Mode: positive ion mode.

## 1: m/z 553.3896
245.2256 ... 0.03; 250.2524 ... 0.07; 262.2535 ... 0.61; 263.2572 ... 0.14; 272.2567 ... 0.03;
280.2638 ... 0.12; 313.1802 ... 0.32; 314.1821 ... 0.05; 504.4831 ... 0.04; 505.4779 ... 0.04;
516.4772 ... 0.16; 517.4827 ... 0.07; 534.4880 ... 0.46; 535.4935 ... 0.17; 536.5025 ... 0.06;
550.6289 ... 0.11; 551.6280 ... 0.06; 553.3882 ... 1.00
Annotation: Composition C30H58NaO5S+; not identified further. This ion alone may not settle the call. Much of the strong signal is not assigned to this ion. Eluted at 12.6 min.

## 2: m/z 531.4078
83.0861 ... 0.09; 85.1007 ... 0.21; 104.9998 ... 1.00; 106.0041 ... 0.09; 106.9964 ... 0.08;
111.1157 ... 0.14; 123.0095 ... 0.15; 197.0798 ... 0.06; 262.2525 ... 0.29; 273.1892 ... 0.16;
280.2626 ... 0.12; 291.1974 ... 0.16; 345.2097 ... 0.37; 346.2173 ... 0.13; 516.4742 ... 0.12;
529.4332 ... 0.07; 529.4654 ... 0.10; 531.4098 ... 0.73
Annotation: Small ions: 111.1157 C8H15+, 85.1007 C6H13+. Formula: undetermined. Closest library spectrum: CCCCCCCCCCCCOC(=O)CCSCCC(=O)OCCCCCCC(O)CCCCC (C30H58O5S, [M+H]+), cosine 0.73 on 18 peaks; too weak to name it. Eluted at 12.6 min.

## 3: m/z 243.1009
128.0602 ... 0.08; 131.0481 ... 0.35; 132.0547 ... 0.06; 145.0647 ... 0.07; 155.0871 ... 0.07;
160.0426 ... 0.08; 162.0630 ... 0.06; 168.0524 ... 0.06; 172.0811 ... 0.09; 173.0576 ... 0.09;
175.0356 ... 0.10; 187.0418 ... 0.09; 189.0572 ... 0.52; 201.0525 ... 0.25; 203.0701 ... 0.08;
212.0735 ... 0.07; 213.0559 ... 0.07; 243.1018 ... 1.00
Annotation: Composition C15H15O3+; not identified further. A better scan would help confirm this. Eluted at 12.6 min.

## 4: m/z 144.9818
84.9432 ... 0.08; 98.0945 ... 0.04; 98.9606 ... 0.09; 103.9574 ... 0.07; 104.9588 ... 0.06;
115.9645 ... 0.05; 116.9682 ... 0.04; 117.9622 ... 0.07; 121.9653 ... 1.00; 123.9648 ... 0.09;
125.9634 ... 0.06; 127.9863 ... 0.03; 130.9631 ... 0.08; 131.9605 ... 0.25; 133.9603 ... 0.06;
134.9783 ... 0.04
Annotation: Reads as inorganic or metal-containing ion. Confidence 0.80. Eluted at 12.6 min.

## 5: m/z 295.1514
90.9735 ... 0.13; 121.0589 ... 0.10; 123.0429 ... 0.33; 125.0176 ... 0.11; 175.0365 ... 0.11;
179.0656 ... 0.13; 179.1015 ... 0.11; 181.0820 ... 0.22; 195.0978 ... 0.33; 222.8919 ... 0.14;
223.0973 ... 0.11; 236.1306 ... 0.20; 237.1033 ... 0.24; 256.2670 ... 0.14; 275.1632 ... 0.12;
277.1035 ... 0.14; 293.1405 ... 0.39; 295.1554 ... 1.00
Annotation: Formula: undetermined. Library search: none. Eluted at 12.7 min.

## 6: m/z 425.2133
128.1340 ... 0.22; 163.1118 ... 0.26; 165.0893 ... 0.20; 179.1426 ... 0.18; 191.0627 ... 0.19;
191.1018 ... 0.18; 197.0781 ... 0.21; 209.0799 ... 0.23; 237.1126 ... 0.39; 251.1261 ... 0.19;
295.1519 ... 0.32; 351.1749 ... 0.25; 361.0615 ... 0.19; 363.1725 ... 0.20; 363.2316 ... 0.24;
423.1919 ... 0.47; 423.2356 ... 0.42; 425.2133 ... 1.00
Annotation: Small ions: 163.1118 C11H15O+. Formula: undetermined. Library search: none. Eluted at 12.7 min.

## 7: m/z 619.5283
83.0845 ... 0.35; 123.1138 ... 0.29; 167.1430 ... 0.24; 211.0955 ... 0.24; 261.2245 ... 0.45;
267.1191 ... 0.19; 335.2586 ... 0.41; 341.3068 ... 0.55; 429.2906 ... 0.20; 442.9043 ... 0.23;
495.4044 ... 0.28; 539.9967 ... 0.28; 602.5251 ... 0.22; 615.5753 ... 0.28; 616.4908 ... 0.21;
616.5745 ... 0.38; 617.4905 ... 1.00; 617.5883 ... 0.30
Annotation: Tentative composition C39H71O5+. A better scan would help confirm this. Much of the strong signal is not assigned to this ion. Eluted at 12.7 min.

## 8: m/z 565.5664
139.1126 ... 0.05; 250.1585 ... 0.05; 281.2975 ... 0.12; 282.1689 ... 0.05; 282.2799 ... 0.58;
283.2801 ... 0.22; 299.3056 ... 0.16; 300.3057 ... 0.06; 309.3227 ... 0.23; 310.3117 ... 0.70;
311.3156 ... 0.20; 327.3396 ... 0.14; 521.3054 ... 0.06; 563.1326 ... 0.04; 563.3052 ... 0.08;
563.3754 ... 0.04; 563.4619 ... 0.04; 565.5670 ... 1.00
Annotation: Tentative composition C36H73N2O2+. Eluted at 12.7 min.

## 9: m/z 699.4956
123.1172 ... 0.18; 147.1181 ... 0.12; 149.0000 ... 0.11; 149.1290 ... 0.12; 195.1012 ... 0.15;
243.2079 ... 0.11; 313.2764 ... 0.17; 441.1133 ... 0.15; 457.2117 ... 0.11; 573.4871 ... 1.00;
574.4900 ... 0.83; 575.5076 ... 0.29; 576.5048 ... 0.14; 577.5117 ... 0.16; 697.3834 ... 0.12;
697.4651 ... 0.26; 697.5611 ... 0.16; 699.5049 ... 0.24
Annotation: C39H72O8P+; most likely C39H71O8P as [M+H]+. No structure assigned. Eluted at 12.7 min.

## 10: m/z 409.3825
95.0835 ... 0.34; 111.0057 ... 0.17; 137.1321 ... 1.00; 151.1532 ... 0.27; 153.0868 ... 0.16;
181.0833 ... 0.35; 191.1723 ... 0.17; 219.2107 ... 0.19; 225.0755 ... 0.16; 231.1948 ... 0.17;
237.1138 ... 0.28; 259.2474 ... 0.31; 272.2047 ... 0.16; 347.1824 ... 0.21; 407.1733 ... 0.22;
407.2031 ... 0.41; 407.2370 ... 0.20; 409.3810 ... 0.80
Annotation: Tentative composition C30H49+. Much of the strong signal is not assigned to this ion. Eluted at 12.8 min.

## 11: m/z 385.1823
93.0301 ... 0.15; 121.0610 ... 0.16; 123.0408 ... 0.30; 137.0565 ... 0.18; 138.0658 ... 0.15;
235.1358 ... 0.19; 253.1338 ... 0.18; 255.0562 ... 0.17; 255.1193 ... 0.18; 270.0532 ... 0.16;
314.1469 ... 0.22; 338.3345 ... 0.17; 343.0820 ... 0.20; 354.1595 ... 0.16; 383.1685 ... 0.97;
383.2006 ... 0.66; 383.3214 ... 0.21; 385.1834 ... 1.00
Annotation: Small ions: 138.0658 C6H8N3O+. Formula: undetermined. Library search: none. Eluted at 12.8 min.

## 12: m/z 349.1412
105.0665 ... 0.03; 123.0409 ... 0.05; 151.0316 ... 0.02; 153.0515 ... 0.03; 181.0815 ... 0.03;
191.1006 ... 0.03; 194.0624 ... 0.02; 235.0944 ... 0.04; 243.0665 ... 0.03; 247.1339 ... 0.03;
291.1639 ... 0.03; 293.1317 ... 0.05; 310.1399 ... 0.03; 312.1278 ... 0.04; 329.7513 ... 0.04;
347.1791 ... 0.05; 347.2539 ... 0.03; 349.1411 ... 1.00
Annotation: Tentative composition C20H22NaO4+. A better scan would help confirm this. Eluted at 12.9 min.

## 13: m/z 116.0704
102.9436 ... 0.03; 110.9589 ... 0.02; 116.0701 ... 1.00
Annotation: Composition C5H10NO2+; not identified further. A better scan would help confirm this. Eluted at 12.9 min.

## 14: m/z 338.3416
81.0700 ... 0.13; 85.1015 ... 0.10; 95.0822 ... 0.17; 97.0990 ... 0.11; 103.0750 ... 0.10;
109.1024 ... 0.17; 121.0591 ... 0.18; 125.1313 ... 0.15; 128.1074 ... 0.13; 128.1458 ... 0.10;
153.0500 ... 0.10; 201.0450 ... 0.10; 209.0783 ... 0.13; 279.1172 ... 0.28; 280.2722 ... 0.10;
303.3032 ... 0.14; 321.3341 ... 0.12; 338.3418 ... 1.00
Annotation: Tentative composition C22H44NO+. Eluted at 12.9 min.

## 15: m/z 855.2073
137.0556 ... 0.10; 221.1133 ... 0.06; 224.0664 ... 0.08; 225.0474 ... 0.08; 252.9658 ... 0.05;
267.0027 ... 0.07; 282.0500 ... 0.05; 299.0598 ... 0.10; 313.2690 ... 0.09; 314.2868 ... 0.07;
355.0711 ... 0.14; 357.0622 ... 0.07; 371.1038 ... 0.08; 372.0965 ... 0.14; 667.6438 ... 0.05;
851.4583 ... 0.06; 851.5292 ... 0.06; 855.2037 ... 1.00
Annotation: Reads as siloxane background ion. A better scan would help confirm this. Confidence 0.93. Eluted at 13.1 min.

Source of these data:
Species: Citrus sinensis
Acquired on: maXis 4G
Preparation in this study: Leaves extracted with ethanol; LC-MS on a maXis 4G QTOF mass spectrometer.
Method: maXis 4G LC-MS
Extract: ethanol
Material: leaf
Study: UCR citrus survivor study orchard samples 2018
